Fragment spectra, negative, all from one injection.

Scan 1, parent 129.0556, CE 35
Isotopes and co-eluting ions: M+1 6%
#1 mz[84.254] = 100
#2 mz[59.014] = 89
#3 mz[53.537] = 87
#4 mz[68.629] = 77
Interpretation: Ion formula C6H9O3-; adduct and structure open. This scan alone may not settle the call. Some main peaks are unassigned, so the spectrum may be mixed. RT 1087 s.

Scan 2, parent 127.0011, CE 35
#1 mz[59.014] = 100 [C2H3O2- loss of CHNaO2]
#2 mz[58.114] = 20
#3 mz[61.031] = 18
#4 mz[57.464] = 18
#5 mz[113.101] = 18
Interpretation: C3H4NaO4-; most likely C3H6O4 as [M+Na-2H]-. No structure assigned. Another ion of the same compound would help confirm this. RT 1088 s.

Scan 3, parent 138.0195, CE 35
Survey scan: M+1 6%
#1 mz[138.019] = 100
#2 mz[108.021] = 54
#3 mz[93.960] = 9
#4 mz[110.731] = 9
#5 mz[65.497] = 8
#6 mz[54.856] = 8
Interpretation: Ion formula C6H4NO3-; adduct and structure open. This scan alone may not settle the call. RT 1088 s.

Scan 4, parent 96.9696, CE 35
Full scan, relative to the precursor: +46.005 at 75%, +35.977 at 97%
#1 mz[60.993] = 100 [CHO3- loss of HCl]
#2 mz[78.959] = 69 [CClO2- loss of H2O]
#3 mz[51.538] = 10
#4 mz[69.122] = 10
#5 mz[78.840] = 9
Interpretation: CH2ClO3-; most likely CH3ClO3 as [M-H]-. No structure assigned. This scan alone may not settle the call. RT 1089 s.
Candidates, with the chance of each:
- chloromethanetriol, OC(O)(O)Cl as [M-H]- (23%)
- Carbonic acid, O=C(O)O as [M+Cl]- (9%)
- other (68%)

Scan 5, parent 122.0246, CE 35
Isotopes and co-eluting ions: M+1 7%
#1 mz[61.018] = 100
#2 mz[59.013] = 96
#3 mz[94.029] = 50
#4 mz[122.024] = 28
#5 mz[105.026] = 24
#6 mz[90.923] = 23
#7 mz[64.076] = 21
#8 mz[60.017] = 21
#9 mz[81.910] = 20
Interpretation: C6H4NO2-; most likely C6H5NO2 as [M-H]-. No structure assigned. RT 1089 s.

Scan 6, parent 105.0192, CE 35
#1 mz[59.014] = 100 [C2H3O2- loss of CH2O2]
Interpretation: Ion formula C3H5O4-; adduct and structure open. This scan alone may not settle the call. RT 1090 s.

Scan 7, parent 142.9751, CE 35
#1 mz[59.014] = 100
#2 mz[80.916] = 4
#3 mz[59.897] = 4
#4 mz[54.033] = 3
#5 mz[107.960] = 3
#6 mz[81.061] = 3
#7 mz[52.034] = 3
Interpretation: Ion formula probably C2H4ClO5-. Another ion of the same compound would help confirm this. The spectrum may be mixed. RT 1090 s.

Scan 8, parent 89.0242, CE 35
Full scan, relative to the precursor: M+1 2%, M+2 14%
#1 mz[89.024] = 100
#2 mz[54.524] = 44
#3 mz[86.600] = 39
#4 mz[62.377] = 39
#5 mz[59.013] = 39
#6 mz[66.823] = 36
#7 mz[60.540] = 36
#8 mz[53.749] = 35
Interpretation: Ion formula C3H5O3-; adduct and structure open. Possibly formed in the source. Some main peaks are unassigned, so the spectrum may be mixed. RT 1091 s.

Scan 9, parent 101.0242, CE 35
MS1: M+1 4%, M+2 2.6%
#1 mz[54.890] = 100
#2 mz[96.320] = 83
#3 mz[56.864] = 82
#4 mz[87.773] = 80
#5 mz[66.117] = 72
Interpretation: Ion formula probably C4H5O3-. This scan alone may not settle the call. Some main peaks are unassigned, so the spectrum may be mixed. RT 1091 s.

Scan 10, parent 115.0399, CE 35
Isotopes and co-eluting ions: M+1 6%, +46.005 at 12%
#1 mz[71.050] = 100 [C4H7O- loss of CO2]
#2 mz[70.950] = 74
#3 mz[59.013] = 71 [C2H3O2- loss of C3H4O]
#4 mz[108.095] = 69
Interpretation: C5H7O3-; most likely C5H8O3 as [M-H]-. No structure assigned. This scan alone may not settle the call. RT 1091 s.
Candidates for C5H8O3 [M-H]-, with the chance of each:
- 3-hydroxypent-2-enoic acid, CCC(O)=CC(=O)O (13%)
- 5-oxopentanoate, O=CCCCC(=O)O (7%)
- other (80%)

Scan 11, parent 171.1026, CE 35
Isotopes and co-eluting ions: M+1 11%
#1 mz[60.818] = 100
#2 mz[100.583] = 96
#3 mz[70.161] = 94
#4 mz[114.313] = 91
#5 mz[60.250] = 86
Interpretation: Ion formula probably C9H15O3-. This scan alone may not settle the call. Some main peaks are unassigned, so the spectrum may be mixed. RT 1091 s.

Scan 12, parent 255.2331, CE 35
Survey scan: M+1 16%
#1 mz[59.014] = 100 [C2H3O2-]
#2 mz[255.233] = 63 [precursor]
#3 mz[156.990] = 5
#4 mz[60.017] = 4
#5 mz[69.051] = 3
#6 mz[56.052] = 3
#7 mz[81.041] = 3
#8 mz[84.000] = 3
#9 mz[74.928] = 2
#10 mz[78.977] = 2
Interpretation: Ion formula C16H31O2-; adduct and structure open. This scan alone may not settle the call. RT 1092 s.
Candidates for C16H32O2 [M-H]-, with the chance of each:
- Tetradecyl acetate, CCCCCCCCCCCCCCOC(C)=O (12%)
- tetradecan-2-yl acetate, CCCCCCCCCCCCC(C)OC(C)=O (3%)
- other (85%)

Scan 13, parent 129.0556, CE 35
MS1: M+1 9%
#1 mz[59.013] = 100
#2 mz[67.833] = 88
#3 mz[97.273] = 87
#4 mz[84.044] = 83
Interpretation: Ion formula C6H9O3-; adduct and structure open. This scan alone may not settle the call. Some main peaks are unassigned, so the spectrum may be mixed. RT 1092 s.

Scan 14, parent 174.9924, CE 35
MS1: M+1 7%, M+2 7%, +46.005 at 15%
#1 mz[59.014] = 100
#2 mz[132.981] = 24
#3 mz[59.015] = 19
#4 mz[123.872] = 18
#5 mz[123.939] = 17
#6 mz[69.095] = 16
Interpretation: Neutral losses: C2H2O to 132.981. No confident formula. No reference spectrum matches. RT 1093 s.

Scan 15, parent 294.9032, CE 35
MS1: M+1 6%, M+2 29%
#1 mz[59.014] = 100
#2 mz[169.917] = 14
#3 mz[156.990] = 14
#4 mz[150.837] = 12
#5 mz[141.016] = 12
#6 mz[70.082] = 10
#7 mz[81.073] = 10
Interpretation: Probably not a sample metabolite as such: salt cluster ion, C4H6O8ClK2-. RT 1093 s.

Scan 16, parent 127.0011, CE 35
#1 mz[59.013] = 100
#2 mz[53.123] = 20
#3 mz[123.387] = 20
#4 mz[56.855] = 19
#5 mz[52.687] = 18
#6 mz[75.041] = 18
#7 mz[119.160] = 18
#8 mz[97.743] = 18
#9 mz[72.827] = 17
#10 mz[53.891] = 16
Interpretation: Ion formula probably C3H4NaO4-. Another ion of the same compound would help confirm this. Some main peaks are unassigned, so the spectrum may be mixed. RT 1093 s.

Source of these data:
Organism or sample type: Vibrio cholerae
Instrument: Thermo Fusion Orbitrap
Study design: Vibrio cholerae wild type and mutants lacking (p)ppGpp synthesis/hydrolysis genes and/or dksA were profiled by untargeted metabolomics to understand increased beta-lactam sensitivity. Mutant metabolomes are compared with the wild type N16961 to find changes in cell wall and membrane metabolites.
Sample metadata: material: bacterial cells; strain: N16961 background; method: hilic neg
Data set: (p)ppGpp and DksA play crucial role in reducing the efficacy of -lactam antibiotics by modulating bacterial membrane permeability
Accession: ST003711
